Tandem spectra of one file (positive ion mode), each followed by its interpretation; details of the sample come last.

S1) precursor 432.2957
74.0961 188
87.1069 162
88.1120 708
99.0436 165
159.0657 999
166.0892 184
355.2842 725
Ion formula probably C22H42NO7+. A better scan would help confirm this. Estimated probability 0.71. The spectrum may be mixed. RT = 321 s Energy setting: 30.

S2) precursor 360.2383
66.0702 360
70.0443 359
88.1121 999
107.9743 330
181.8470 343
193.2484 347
Composition C18H34NO6+; not identified further. A better scan would help confirm this. Some main peaks are unassigned, so the spectrum may be mixed. The spectrum may be mixed. RT = 321 s Energy setting: 30.

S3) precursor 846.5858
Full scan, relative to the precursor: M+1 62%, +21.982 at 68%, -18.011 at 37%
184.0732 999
Ion formula probably C45H85NO11P+. A better scan would help confirm this. Estimated probability 0.70. RT = 321 s Energy setting: 30.

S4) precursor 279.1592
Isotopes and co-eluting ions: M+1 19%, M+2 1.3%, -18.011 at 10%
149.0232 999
Tentatively Dibutyl phthalate, CCCCOC(=O)c1ccccc1C(=O)OCCCC or a related isomer (C16H22O4, [M+H]+). Likely class: Benzene and substituted derivatives. Estimated probability 0.55. RT = 322 s Energy setting: 30.
Structure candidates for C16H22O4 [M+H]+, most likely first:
Dibutyl phthalate, CCCCOC(=O)c1ccccc1C(=O)OCCCC 0.55
Diisobutyl phthalate, CC(C)COC(=O)c1ccccc1C(=O)OCC(C)C 0.11
other 0.34

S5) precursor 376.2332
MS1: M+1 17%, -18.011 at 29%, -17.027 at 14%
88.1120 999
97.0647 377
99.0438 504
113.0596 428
Ion formula probably C18H34NO7+. A better scan would help confirm this. Estimated probability 0.87. RT = 322 s Energy setting: 30.

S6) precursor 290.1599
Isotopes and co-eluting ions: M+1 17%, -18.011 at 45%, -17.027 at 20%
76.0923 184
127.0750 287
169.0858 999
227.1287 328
Ion C13H24NO6+, likely [M+NH4]+ of C13H20O6; structure open. A better scan would help confirm this. Estimated probability 0.79. RT = 322 s Energy setting: 30.

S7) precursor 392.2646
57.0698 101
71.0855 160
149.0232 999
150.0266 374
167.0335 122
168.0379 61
Ion formula probably C19H38NO7+. This ion alone may not settle the call. Estimated probability 0.53. The spectrum may be mixed. RT = 322 s Energy setting: 30.

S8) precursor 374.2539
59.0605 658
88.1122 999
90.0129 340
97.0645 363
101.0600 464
Ion formula probably C19H36NO6+. A better scan would help confirm this. Estimated probability 0.87. The spectrum may be mixed. RT = 322 s Energy setting: 30.

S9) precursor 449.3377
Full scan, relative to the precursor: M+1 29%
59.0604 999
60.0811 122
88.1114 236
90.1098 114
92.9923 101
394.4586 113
Ion formula probably C26H45N2O4+. A better scan would help confirm this. Estimated probability 0.86. RT = 323 s Energy setting: 30.

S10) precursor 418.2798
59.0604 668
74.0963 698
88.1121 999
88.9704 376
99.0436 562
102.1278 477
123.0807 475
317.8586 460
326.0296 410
Ion formula probably C21H40NO7+. A better scan would help confirm this. Estimated probability 0.89. The spectrum may be mixed. RT = 323 s Energy setting: 30.

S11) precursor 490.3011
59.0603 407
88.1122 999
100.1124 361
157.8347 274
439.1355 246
Low-mass fragments fit 88.1122 C5H14N+, 59.0603 C2H7N2+. The spectrum may be mixed. RT = 323 s Energy setting: 30.

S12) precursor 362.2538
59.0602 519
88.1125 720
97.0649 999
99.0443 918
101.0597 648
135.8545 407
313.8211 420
Main product ions: 99.0443 C5H7O2+, 97.0649 C6H9O+. Ion formula probably C18H36NO6+. Estimated probability 0.67. The spectrum may be mixed. RT = 323 s Energy setting: 30.

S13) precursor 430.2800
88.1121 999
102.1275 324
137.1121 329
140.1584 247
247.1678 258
Low-mass fragments fit 102.1275 C6H16N+, 88.1121 C5H14N+. The spectrum may be mixed. RT = 323 s Energy setting: 30.

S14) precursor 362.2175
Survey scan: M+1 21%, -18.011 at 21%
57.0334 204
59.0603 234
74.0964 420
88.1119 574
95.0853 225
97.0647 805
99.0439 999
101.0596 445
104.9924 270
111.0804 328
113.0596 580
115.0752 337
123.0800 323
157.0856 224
Peaks explained: 113.0596 C6H9O2+, 101.0596 C5H9O2+, 99.0439 C5H7O2+, 97.0647 C6H9O+. Ion formula probably C17H32NO7+. Estimated probability 0.59. RT = 324 s Energy setting: 30.

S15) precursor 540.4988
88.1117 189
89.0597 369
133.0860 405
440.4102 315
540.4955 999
Ion formula probably C33H66NO4+. A better scan would help confirm this. Estimated probability 0.88. The spectrum may be mixed. RT = 324 s Energy setting: 30.

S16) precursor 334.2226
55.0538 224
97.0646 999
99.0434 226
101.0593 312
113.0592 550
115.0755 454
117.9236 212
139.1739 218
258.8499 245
Fragments: 115.0755 C6H11O2+, 113.0592 C6H9O2+, 101.0593 C5H9O2+, 97.0646 C6H9O+. Ion formula probably C16H32NO6+. Estimated probability 0.89. The spectrum may be mixed. RT = 324 s Energy setting: 30.

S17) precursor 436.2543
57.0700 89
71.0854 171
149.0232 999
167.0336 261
Low-mass fragments fit 71.0854 C5H11+, 57.0700 C4H9+. The spectrum may be mixed. RT = 324 s Energy setting: 30.

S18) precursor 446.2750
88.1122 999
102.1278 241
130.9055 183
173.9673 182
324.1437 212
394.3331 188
Low-mass fragments fit 102.1278 C6H16N+, 88.1122 C5H14N+. The spectrum may be mixed. RT = 324 s Energy setting: 30.

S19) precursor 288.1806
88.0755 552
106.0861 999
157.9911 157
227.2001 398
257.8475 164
Composition C14H26NO5+; not identified further. A better scan would help confirm this. Estimated probability 0.95. The spectrum may be mixed. RT = 324 s Energy setting: 30.

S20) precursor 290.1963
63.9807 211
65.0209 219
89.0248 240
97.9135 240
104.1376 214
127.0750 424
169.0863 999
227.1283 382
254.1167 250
Ion formula probably C14H28NO5+. A better scan would help confirm this. Some main peaks are unassigned, so the spectrum may be mixed. The spectrum may be mixed. RT = 324 s Energy setting: 30.

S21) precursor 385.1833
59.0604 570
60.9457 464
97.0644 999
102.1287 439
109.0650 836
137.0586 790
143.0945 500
Ion formula probably C17H30NaO8+. This ion alone may not settle the call. Estimated probability 0.74. The spectrum may be mixed. RT = 324 s Energy setting: 30.

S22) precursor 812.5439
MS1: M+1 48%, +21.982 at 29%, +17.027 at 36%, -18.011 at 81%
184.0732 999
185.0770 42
Ion formula probably C44H79NO10P+. Likely class: Glycerophospholipids. Estimated probability 0.70. RT = 325 s Energy setting: 30.

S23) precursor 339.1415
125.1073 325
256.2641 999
Composition C15H24NaO7+; not identified further. This ion alone may not settle the call. The spectrum may be mixed. RT = 325 s Energy setting: 30.

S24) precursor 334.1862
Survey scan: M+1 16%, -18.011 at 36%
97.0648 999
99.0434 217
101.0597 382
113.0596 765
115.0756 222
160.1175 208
Peaks explained: 113.0596 C6H9O2+, 97.0648 C6H9O+. Ion C15H28NO7+, likely [M+NH4]+ of C15H24O7; structure open. Estimated probability 0.78. RT = 325 s Energy setting: 30.

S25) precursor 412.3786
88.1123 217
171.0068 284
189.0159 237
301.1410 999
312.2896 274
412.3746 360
Ion formula probably C25H50NO3+. A better scan would help confirm this. Some main peaks are unassigned, so the spectrum may be mixed. The spectrum may be mixed. RT = 325 s Energy setting: 30.

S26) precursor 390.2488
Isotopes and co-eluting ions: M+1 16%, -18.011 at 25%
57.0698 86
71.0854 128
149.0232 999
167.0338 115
Low-mass fragments fit 71.0854 C5H11+, 57.0698 C4H9+. RT = 325 s Energy setting: 30.

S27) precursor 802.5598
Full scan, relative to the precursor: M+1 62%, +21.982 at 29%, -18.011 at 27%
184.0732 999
Ion formula probably C43H81NO10P+. RT = 325 s Energy setting: 30.

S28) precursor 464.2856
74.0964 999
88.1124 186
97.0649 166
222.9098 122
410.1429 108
Ion formula probably C22H42NO9+. This ion alone may not settle the call. Estimated probability 0.63. The spectrum may be mixed. RT = 325 s Energy setting: 30.

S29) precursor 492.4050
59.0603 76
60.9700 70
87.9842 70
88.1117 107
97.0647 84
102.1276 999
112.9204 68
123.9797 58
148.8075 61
Assigned ions: 102.1276 C6H16N+, 97.0647 C6H9O+, 88.1117 C5H14N+. Ion formula probably C30H54NO4+. Estimated probability 0.65. The spectrum may be mixed. RT = 325 s Energy setting: 30.

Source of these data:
Species: Caenorhabditis elegans
Instrument: Thermo Orbitrap ID-X Tribrid
This injection: material: whole worms (day 1 adults); medium: NGM plates with OP50, 51 mM NaCl; time: day 1 adult; genotype: osm-8(dr170) mutant; method: positive mode lipidomics, C18; sample source: C.Elegans tissue
Project: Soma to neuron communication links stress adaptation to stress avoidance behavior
